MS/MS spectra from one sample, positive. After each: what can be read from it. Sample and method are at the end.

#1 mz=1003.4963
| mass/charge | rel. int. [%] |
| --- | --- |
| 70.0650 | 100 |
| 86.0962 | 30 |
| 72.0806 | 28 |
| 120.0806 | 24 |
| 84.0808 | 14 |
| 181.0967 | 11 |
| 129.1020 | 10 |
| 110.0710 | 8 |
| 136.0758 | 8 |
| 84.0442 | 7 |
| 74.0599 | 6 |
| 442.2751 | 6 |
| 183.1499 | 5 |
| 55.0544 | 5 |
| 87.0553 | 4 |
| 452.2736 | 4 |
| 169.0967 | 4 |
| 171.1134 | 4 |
Small ions: 136.0758 C8H10NO+, 129.1020 C6H13N2O+, 120.0806 C8H10N+, 110.0710 C5H8N3+, 86.0962 C5H12N+, 84.0808 C5H10N+, 84.0442 C4H6NO+, 74.0599 C3H8NO+, 72.0806 C4H10N+, 70.0650 C4H8N+. Often a marker: 120.0806 (phenylalanine immonium), 86.0962 (leucine or isoleucine immonium), 70.0650 (proline immonium); isomers are possible. Elutes at 286 s.

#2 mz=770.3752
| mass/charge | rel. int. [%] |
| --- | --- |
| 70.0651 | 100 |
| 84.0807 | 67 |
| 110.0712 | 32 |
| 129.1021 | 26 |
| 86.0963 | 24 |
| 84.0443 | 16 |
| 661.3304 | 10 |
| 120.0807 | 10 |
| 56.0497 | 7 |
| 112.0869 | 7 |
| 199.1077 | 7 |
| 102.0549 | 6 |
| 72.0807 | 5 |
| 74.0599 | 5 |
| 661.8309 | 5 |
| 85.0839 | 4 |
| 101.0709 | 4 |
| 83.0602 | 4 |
Small ions: 129.1021 C6H13N2O+, 120.0807 C8H10N+, 112.0869 C5H10N3+, 110.0712 C5H8N3+, 102.0549 C4H8NO2+, 86.0963 C5H12N+, 84.0807 C5H10N+, 84.0443 C4H6NO+, 74.0599 C3H8NO+, 72.0807 C4H10N+, 70.0651 C4H8N+, 56.0497 C3H6N+. Often a marker: 110.0712 (histidine immonium), 86.0963 (leucine or isoleucine immonium), 84.0807 (lysine or pipecolate immonium); isomers are possible. Elutes at 252 s.

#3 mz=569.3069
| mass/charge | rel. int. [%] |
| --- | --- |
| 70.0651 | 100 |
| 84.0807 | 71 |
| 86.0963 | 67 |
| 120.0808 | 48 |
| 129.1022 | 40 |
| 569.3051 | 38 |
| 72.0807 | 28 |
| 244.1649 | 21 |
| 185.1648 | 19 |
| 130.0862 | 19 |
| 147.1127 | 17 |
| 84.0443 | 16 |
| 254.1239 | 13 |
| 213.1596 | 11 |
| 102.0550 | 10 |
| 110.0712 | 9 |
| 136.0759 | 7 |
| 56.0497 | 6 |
Small ions: 147.1127 C6H15N2O2+, 136.0759 C8H10NO+, 130.0862 C6H12NO2+, 129.1022 C6H13N2O+, 120.0808 C8H10N+, 110.0712 C5H8N3+, 102.0550 C4H8NO2+, 86.0963 C5H12N+, 84.0807 C5H10N+, 84.0443 C4H6NO+, 72.0807 C4H10N+, 70.0651 C4H8N+, 56.0497 C3H6N+. Often a marker: 120.0808 (phenylalanine immonium), 86.0963 (leucine or isoleucine immonium), 84.0807 (lysine or pipecolate immonium); isomers are possible. Tentative formulas, best first: C29H41N6O6+ (score 0.15, explains 100%). Elutes at 225 s.

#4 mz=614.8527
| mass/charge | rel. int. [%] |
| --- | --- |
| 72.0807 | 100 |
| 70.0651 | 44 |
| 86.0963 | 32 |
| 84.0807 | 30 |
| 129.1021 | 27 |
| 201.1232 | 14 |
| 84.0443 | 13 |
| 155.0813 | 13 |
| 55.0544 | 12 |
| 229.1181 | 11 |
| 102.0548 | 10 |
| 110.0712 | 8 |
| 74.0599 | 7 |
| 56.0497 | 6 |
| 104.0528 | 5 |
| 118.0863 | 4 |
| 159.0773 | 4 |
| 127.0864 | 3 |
Small ions: 155.0813 C7H11N2O2+, 129.1021 C6H13N2O+, 110.0712 C5H8N3+, 102.0548 C4H8NO2+, 86.0963 C5H12N+, 84.0807 C5H10N+, 84.0443 C4H6NO+, 74.0599 C3H8NO+, 72.0807 C4H10N+, 70.0651 C4H8N+, 56.0497 C3H6N+, 55.0544 C4H7+. Often a marker: 86.0963 (leucine or isoleucine immonium), 84.0807 (lysine or pipecolate immonium), 70.0651 (proline immonium); isomers are possible. Elutes at 254 s.

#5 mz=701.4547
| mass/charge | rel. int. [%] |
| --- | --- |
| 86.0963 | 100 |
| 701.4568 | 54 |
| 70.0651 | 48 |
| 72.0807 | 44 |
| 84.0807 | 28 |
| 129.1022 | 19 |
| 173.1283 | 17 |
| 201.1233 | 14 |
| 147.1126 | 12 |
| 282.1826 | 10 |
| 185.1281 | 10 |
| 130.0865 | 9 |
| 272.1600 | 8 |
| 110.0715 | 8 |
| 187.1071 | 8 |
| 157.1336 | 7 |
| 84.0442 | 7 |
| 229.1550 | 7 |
Small ions: 173.1283 C8H17N2O2+, 157.1336 C8H17N2O+, 147.1126 C6H15N2O2+, 130.0865 C6H12NO2+, 129.1022 C6H13N2O+, 110.0715 C5H8N3+, 86.0963 C5H12N+, 84.0807 C5H10N+, 84.0442 C4H6NO+, 72.0807 C4H10N+, 70.0651 C4H8N+. Often a marker: 86.0963 (leucine or isoleucine immonium), 84.0807 (lysine or pipecolate immonium), 70.0651 (proline immonium); isomers are possible. Elutes at 233 s.

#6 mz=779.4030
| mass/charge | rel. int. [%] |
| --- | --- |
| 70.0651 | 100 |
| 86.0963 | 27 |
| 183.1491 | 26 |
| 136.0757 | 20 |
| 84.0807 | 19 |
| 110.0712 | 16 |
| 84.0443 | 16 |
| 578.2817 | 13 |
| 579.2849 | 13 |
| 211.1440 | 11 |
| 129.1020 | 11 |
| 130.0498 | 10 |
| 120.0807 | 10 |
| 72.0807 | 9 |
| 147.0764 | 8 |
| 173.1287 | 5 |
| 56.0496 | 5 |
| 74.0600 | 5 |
Small ions: 173.1287 C8H17N2O2+, 147.0764 C5H11N2O3+, 136.0757 C8H10NO+, 130.0498 C5H8NO3+, 129.1020 C6H13N2O+, 120.0807 C8H10N+, 110.0712 C5H8N3+, 86.0963 C5H12N+, 84.0807 C5H10N+, 84.0443 C4H6NO+, 74.0600 C3H8NO+, 72.0807 C4H10N+, 70.0651 C4H8N+, 56.0496 C3H6N+. Often a marker: 136.0757 (tyrosine immonium), 110.0712 (histidine immonium), 86.0963 (leucine or isoleucine immonium); isomers are possible. Elutes at 236 s.

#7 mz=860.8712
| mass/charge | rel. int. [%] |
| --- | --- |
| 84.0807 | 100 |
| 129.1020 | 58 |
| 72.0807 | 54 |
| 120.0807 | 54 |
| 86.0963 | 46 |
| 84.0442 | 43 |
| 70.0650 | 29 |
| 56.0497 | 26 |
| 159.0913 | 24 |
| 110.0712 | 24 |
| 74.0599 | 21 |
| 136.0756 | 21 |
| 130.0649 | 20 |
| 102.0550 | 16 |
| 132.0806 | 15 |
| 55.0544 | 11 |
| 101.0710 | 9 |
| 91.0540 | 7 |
Small ions: 159.0913 C10H11N2+, 136.0756 C8H10NO+, 132.0806 C9H10N+, 130.0649 C9H8N+, 129.1020 C6H13N2O+, 120.0807 C8H10N+, 110.0712 C5H8N3+, 102.0550 C4H8NO2+, 101.0710 C4H9N2O+, 91.0540 C7H7+, 86.0963 C5H12N+, 84.0807 C5H10N+, 84.0442 C4H6NO+, 74.0599 C3H8NO+, 72.0807 C4H10N+, 70.0650 C4H8N+, 56.0497 C3H6N+, 55.0544 C4H7+. Often a marker: 159.0913 (tryptophan immonium), 136.0756 (tyrosine immonium), 130.0649 (indole methylene); isomers are possible. Elutes at 266 s.

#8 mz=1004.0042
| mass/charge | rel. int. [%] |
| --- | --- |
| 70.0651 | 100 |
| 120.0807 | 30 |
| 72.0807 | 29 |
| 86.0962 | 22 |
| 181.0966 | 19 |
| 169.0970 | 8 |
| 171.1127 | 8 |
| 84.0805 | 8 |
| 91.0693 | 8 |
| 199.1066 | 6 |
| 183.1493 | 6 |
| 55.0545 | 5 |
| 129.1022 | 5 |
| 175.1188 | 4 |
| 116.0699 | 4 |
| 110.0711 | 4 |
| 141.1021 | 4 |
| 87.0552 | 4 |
Small ions: 171.1127 C8H15N2O2+, 169.0970 C8H13N2O2+, 120.0807 C8H10N+, 86.0962 C5H12N+, 84.0805 C5H10N+, 72.0807 C4H10N+, 70.0651 C4H8N+. Often a marker: 120.0807 (phenylalanine immonium), 86.0962 (leucine or isoleucine immonium), 70.0651 (proline immonium); isomers are possible. Elutes at 286 s.

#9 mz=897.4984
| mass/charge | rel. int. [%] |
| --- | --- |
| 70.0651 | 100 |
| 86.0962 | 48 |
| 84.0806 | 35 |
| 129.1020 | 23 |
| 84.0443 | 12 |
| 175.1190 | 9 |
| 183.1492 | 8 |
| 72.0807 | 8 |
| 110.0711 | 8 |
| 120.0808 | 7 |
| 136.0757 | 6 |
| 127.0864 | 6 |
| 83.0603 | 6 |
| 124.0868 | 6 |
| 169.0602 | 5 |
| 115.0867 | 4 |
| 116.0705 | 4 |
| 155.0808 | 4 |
Small ions: 136.0757 C8H10NO+, 129.1020 C6H13N2O+, 127.0864 C6H11N2O+, 124.0868 C6H10N3+, 120.0808 C8H10N+, 110.0711 C5H8N3+, 86.0962 C5H12N+, 84.0806 C5H10N+, 84.0443 C4H6NO+, 83.0603 C4H7N2+, 72.0807 C4H10N+, 70.0651 C4H8N+. Often a marker: 86.0962 (leucine or isoleucine immonium), 84.0806 (lysine or pipecolate immonium), 70.0651 (proline immonium); isomers are possible. Elutes at 265 s.

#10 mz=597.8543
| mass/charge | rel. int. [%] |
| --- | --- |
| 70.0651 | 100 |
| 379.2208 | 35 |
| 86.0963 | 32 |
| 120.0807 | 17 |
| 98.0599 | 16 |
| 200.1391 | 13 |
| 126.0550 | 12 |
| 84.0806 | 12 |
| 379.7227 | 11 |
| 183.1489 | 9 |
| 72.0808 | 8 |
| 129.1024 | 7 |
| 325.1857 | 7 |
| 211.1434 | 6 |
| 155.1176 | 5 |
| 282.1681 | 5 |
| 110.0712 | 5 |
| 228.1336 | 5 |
Small ions: 129.1024 C6H13N2O+, 126.0550 C6H8NO2+, 120.0807 C8H10N+, 98.0599 C5H8NO+, 86.0963 C5H12N+, 84.0806 C5H10N+, 72.0808 C4H10N+, 70.0651 C4H8N+. Often a marker: 120.0807 (phenylalanine immonium), 86.0963 (leucine or isoleucine immonium), 70.0651 (proline immonium); isomers are possible. Elutes at 246 s.

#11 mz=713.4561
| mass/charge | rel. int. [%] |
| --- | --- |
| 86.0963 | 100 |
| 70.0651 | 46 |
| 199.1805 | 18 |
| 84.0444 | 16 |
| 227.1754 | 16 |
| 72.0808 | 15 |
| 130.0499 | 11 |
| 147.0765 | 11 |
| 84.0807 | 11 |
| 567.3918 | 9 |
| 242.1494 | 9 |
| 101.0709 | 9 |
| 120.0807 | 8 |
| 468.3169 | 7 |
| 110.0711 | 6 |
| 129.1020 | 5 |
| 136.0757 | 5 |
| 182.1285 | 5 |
Tentative composition C33H61N8O9+. Estimated probability 0.69. Elutes at 263 s.
Peak assignments: 70.0651 C4H8N+; 72.0808 C4H10N+; 84.0444 C4H6NO+; 84.0807 C5H10N+; 86.0963 C5H12N+; 101.0709 C4H9N2O+; 110.0711 C5H8N3+; 120.0807 C8H10N+; 129.1020 C6H13N2O+; 130.0499 C5H8NO3+; 136.0757 C8H10NO+; 147.0765 C5H11N2O3+; 182.1285 C9H16N3O+; 199.1805 C11H23N2O+; 227.1754 C12H23N2O2+; 242.1494 C11H20N3O3+

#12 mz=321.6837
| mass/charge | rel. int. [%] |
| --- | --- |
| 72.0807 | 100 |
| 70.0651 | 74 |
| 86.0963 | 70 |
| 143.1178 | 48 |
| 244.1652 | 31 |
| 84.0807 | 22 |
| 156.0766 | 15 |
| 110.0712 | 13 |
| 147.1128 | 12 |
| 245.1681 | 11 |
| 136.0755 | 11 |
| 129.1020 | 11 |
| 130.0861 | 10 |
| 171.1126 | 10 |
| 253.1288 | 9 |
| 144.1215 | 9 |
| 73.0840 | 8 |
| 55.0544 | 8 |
Small ions: 110.0712 C5H8N3+, 86.0963 C5H12N+, 84.0807 C5H10N+, 72.0807 C4H10N+, 70.0651 C4H8N+, 55.0544 C4H7+. Often a marker: 86.0963 (leucine or isoleucine immonium), 84.0807 (lysine or pipecolate immonium), 70.0651 (proline immonium); isomers are possible. Elutes at 229 s.

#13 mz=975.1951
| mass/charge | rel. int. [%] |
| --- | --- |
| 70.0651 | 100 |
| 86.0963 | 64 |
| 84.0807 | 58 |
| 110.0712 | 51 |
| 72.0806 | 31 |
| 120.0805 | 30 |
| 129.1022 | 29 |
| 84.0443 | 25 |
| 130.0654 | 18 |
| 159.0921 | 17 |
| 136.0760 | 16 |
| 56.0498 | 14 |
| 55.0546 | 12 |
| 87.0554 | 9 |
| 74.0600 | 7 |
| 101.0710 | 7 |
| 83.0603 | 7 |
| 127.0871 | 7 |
Small ions: 136.0760 C8H10NO+, 130.0654 C9H8N+, 129.1022 C6H13N2O+, 120.0805 C8H10N+, 110.0712 C5H8N3+, 101.0710 C4H9N2O+, 87.0554 C3H7N2O+, 86.0963 C5H12N+, 84.0807 C5H10N+, 84.0443 C4H6NO+, 83.0603 C4H7N2+, 74.0600 C3H8NO+, 72.0806 C4H10N+, 70.0651 C4H8N+, 56.0498 C3H6N+, 55.0546 C4H7+. Often a marker: 136.0760 (tyrosine immonium), 130.0654 (indole methylene), 120.0805 (phenylalanine immonium); isomers are possible. Elutes at 289 s.

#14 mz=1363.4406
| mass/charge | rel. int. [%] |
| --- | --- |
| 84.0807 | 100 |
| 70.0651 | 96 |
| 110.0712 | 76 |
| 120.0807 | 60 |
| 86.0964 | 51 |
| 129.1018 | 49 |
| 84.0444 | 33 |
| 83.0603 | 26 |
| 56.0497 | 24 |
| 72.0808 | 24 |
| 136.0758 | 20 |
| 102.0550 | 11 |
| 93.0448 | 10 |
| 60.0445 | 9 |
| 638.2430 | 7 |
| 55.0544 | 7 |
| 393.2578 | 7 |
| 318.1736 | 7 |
Small ions: 136.0758 C8H10NO+, 129.1018 C6H13N2O+, 120.0807 C8H10N+, 110.0712 C5H8N3+, 102.0550 C4H8NO2+, 93.0448 C5H5N2+, 86.0964 C5H12N+, 84.0807 C5H10N+, 84.0444 C4H6NO+, 83.0603 C4H7N2+, 72.0808 C4H10N+, 70.0651 C4H8N+, 60.0445 C2H6NO+, 56.0497 C3H6N+, 55.0544 C4H7+. Often a marker: 136.0758 (tyrosine immonium), 120.0807 (phenylalanine immonium), 110.0712 (histidine immonium); isomers are possible. Elutes at 284 s.

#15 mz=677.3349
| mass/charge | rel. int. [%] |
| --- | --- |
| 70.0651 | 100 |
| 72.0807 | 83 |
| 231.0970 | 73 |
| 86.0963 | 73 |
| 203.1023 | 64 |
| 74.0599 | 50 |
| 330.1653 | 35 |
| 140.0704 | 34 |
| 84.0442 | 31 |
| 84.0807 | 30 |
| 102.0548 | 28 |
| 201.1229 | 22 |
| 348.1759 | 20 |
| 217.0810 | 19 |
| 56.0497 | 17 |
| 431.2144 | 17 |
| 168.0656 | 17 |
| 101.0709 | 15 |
Ion C28H49N6O13+, likely [M+H]+ of C28H48N6O13; structure open. This scan alone may not settle the call. Estimated probability 0.90. Elutes at 231 s.
Candidates for C28H48N6O13 [M+H]+, with the chance of each: CC(C)CC(NC(=O)C(CC(=O)O)NC(=O)C(NC(=O)C(NC(=O)C(CCC(=O)O)NC(=O)C(N)C(C)O)C(C)C)C(C)O)C(=O)O (in silico) (0.11); other (0.89)
Peak assignments: 56.0497 C3H6N+; 70.0651 C4H8N+; 72.0807 C4H10N+; 74.0599 C3H8NO+; 84.0442 C4H6NO+; 84.0807 C5H10N+; 86.0963 C5H12N+; 101.0709 C4H9N2O+; 102.0548 C4H8NO2+; 140.0704 C7H10NO2+; 168.0656 C8H10NO3+; 201.1229 C9H17N2O3+; 203.1023 C8H15N2O4+; 217.0810 C8H13N2O5+; 231.0970 C9H15N2O5+; 330.1653 C14H24N3O6+; 348.1759 C14H26N3O7+

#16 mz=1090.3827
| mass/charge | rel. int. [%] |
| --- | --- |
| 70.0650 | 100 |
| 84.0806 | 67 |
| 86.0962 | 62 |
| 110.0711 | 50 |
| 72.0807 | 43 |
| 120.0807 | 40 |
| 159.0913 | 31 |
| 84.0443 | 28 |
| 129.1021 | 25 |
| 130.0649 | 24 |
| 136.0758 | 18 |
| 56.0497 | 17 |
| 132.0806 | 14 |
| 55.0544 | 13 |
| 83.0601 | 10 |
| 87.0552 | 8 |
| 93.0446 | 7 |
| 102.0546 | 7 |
Small ions: 159.0913 C10H11N2+, 136.0758 C8H10NO+, 132.0806 C9H10N+, 130.0649 C9H8N+, 129.1021 C6H13N2O+, 120.0807 C8H10N+, 110.0711 C5H8N3+, 102.0546 C4H8NO2+, 93.0446 C5H5N2+, 87.0552 C3H7N2O+, 86.0962 C5H12N+, 84.0806 C5H10N+, 84.0443 C4H6NO+, 83.0601 C4H7N2+, 72.0807 C4H10N+, 70.0650 C4H8N+, 56.0497 C3H6N+, 55.0544 C4H7+. Often a marker: 159.0913 (tryptophan immonium), 136.0758 (tyrosine immonium), 130.0649 (indole methylene); isomers are possible. Elutes at 289 s.

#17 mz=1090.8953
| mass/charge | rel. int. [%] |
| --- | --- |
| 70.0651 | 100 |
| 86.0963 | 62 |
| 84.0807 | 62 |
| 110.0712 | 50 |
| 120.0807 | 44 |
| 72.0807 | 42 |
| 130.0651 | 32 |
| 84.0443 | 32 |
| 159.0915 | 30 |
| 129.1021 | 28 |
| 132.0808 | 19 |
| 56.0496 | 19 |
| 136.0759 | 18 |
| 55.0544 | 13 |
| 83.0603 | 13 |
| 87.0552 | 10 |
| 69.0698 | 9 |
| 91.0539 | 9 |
Small ions: 159.0915 C10H11N2+, 136.0759 C8H10NO+, 132.0808 C9H10N+, 130.0651 C9H8N+, 129.1021 C6H13N2O+, 120.0807 C8H10N+, 110.0712 C5H8N3+, 91.0539 C7H7+, 87.0552 C3H7N2O+, 86.0963 C5H12N+, 84.0807 C5H10N+, 84.0443 C4H6NO+, 83.0603 C4H7N2+, 72.0807 C4H10N+, 70.0651 C4H8N+, 69.0698 C5H9+, 56.0496 C3H6N+, 55.0544 C4H7+. Often a marker: 159.0915 (tryptophan immonium), 136.0759 (tyrosine immonium), 130.0651 (indole methylene); isomers are possible. Elutes at 289 s.

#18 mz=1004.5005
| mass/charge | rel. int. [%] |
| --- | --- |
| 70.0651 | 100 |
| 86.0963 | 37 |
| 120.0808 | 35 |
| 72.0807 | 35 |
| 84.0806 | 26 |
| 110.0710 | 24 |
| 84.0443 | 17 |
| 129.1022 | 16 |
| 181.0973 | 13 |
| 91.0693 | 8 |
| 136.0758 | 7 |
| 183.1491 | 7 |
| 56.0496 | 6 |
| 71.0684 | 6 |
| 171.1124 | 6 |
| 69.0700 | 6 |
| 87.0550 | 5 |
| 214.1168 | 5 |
Small ions: 171.1124 C8H15N2O2+, 136.0758 C8H10NO+, 129.1022 C6H13N2O+, 120.0808 C8H10N+, 110.0710 C5H8N3+, 87.0550 C3H7N2O+, 86.0963 C5H12N+, 84.0806 C5H10N+, 84.0443 C4H6NO+, 72.0807 C4H10N+, 70.0651 C4H8N+, 69.0700 C5H9+, 56.0496 C3H6N+. Often a marker: 120.0808 (phenylalanine immonium), 110.0710 (histidine immonium), 86.0963 (leucine or isoleucine immonium); isomers are possible. Elutes at 286 s.

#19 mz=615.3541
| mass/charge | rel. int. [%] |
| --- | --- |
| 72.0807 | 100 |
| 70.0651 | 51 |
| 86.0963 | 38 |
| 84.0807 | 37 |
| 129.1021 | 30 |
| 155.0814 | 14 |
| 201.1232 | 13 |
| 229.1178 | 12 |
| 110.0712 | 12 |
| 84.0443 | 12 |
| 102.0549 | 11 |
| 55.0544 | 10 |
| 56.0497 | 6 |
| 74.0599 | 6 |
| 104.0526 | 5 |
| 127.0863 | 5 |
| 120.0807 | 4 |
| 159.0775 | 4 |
Small ions: 155.0814 C7H11N2O2+, 129.1021 C6H13N2O+, 127.0863 C6H11N2O+, 110.0712 C5H8N3+, 102.0549 C4H8NO2+, 86.0963 C5H12N+, 84.0807 C5H10N+, 84.0443 C4H6NO+, 74.0599 C3H8NO+, 72.0807 C4H10N+, 70.0651 C4H8N+, 56.0497 C3H6N+, 55.0544 C4H7+. Often a marker: 86.0963 (leucine or isoleucine immonium), 84.0807 (lysine or pipecolate immonium), 70.0651 (proline immonium); isomers are possible. Elutes at 255 s.

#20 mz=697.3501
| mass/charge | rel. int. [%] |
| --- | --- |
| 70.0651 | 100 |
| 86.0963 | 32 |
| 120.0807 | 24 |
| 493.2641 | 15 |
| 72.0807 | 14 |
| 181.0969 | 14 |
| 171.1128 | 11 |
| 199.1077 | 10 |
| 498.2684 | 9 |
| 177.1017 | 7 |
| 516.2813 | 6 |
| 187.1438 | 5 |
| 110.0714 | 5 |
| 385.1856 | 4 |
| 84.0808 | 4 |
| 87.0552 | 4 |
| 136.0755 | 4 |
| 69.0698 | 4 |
Small ions: 171.1128 C8H15N2O2+, 120.0807 C8H10N+, 110.0714 C5H8N3+, 86.0963 C5H12N+, 72.0807 C4H10N+, 70.0651 C4H8N+. Often a marker: 120.0807 (phenylalanine immonium), 86.0963 (leucine or isoleucine immonium), 70.0651 (proline immonium); isomers are possible. Elutes at 268 s.

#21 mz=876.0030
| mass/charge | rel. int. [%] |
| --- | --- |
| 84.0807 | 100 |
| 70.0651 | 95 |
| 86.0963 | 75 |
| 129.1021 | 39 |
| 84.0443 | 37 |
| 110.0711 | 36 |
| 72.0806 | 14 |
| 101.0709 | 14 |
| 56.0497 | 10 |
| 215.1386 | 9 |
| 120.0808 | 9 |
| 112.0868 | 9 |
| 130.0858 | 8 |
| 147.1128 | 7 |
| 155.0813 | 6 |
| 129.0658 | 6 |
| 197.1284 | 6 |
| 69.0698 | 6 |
Small ions: 155.0813 C7H11N2O2+, 147.1128 C6H15N2O2+, 130.0858 C6H12NO2+, 129.1021 C6H13N2O+, 129.0658 C5H9N2O2+, 120.0808 C8H10N+, 112.0868 C5H10N3+, 110.0711 C5H8N3+, 101.0709 C4H9N2O+, 86.0963 C5H12N+, 84.0807 C5H10N+, 84.0443 C4H6NO+, 72.0806 C4H10N+, 70.0651 C4H8N+, 69.0698 C5H9+, 56.0497 C3H6N+. Often a marker: 110.0711 (histidine immonium), 86.0963 (leucine or isoleucine immonium), 84.0807 (lysine or pipecolate immonium); isomers are possible. Elutes at 271 s.

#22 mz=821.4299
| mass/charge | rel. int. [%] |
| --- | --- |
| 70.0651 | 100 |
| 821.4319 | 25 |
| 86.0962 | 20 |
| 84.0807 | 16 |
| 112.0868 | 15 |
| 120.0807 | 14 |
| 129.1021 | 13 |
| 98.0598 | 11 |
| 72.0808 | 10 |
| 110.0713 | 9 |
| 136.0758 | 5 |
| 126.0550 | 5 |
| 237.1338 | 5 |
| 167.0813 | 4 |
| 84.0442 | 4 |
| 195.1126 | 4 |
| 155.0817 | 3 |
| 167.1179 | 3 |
Small ions: 136.0758 C8H10NO+, 129.1021 C6H13N2O+, 120.0807 C8H10N+, 112.0868 C5H10N3+, 110.0713 C5H8N3+, 98.0598 C5H8NO+, 86.0962 C5H12N+, 84.0807 C5H10N+, 72.0808 C4H10N+, 70.0651 C4H8N+. Often a marker: 86.0962 (leucine or isoleucine immonium), 84.0807 (lysine or pipecolate immonium), 70.0651 (proline immonium); isomers are possible. Elutes at 251 s.

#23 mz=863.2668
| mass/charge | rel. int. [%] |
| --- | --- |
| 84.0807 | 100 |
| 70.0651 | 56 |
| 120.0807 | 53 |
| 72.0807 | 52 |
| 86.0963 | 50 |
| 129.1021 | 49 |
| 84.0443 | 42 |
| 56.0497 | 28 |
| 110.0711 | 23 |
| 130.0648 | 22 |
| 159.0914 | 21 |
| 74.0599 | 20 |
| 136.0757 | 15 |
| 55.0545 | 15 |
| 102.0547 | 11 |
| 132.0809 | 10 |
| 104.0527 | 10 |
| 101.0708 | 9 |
Small ions: 159.0914 C10H11N2+, 136.0757 C8H10NO+, 132.0809 C9H10N+, 130.0648 C9H8N+, 129.1021 C6H13N2O+, 120.0807 C8H10N+, 110.0711 C5H8N3+, 102.0547 C4H8NO2+, 101.0708 C4H9N2O+, 86.0963 C5H12N+, 84.0807 C5H10N+, 84.0443 C4H6NO+, 74.0599 C3H8NO+, 72.0807 C4H10N+, 70.0651 C4H8N+, 56.0497 C3H6N+, 55.0545 C4H7+. Often a marker: 159.0914 (tryptophan immonium), 136.0757 (tyrosine immonium), 130.0648 (indole methylene); isomers are possible. Elutes at 269 s.

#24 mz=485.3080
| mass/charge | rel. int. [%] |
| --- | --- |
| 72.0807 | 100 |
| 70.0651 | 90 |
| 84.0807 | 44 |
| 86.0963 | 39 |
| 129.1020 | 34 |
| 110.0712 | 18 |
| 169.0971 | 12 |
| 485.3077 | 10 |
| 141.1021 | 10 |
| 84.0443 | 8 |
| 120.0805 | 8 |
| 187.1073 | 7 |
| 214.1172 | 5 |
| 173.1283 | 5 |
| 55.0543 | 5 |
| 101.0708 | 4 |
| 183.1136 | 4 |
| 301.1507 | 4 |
Tentative composition C22H41N6O6+. Another ion of the same compound would help confirm this. Estimated probability 0.55. Elutes at 228 s.
Peak assignments: 55.0543 C4H7+; 70.0651 C4H8N+; 72.0807 C4H10N+; 84.0443 C4H6NO+; 84.0807 C5H10N+; 86.0963 C5H12N+; 101.0708 C4H9N2O+; 110.0712 C5H8N3+; 120.0805 C8H10N+; 129.1020 C6H13N2O+; 141.1021 C7H13N2O+; 169.0971 C8H13N2O2+; 173.1283 C8H17N2O2+; 183.1136 C9H15N2O2+; 187.1073 C8H15N2O3+; 301.1507 C12H21N4O5+ loss of C10H20N2O; 485.3077 C22H41N6O6+ precursor

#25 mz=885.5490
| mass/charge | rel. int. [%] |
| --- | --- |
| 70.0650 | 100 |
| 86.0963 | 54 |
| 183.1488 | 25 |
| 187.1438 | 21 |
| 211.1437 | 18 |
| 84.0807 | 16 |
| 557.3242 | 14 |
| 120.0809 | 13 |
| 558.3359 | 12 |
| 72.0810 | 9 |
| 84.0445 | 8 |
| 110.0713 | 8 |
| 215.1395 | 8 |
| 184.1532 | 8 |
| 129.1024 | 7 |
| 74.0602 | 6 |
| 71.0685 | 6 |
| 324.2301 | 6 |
Small ions: 129.1024 C6H13N2O+, 120.0809 C8H10N+, 110.0713 C5H8N3+, 86.0963 C5H12N+, 84.0807 C5H10N+, 84.0445 C4H6NO+, 74.0602 C3H8NO+, 72.0810 C4H10N+, 70.0650 C4H8N+. Often a marker: 86.0963 (leucine or isoleucine immonium), 84.0807 (lysine or pipecolate immonium), 70.0650 (proline immonium); isomers are possible. Elutes at 283 s.

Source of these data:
Organism: Mus musculus
Instrument: Q Exactive
This injection: extract: 70% methanol; material: duodenum; genotype: Baat knockout
Data set: BAAT knockout mouse metabolome
Keywords: Mouse, bile acid, BAAT
